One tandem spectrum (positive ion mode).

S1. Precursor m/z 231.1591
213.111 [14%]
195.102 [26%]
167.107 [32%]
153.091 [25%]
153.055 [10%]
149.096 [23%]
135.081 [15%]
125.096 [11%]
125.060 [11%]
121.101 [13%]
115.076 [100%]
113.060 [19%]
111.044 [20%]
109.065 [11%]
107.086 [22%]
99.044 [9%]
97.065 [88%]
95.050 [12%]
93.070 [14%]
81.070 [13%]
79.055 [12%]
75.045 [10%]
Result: Ion C12H23O4+, likely [M+H]+ of C12H22O4; structure open. (p = 0.85). It comes off at 259 s.
Assigned peaks: 75.045 C3H7O2+; 79.055 C6H7+; 81.070 C6H9+; 93.070 C7H9+; 95.050 C6H7O+; 97.065 C6H9O+; 99.044 C5H7O2+; 107.086 C8H11+; 109.065 C7H9O+; 111.044 C6H7O2+; 113.060 C6H9O2+; 115.076 C6H11O2+; 125.060 C7H9O2+; 125.096 C8H13O+; 149.096 C10H13O+ loss of C2H10O3; 153.091 C9H13O2+ loss of C3H10O2; 167.107 C10H15O2+ loss of C2H8O2

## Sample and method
Organism listed for the study: Lingulodinium
Instrument: Q Exactive
Run details: material: sea spray aerosol (PPL extracted); method: positive mode; setting: coastal pier, red tide bloom
Dataset: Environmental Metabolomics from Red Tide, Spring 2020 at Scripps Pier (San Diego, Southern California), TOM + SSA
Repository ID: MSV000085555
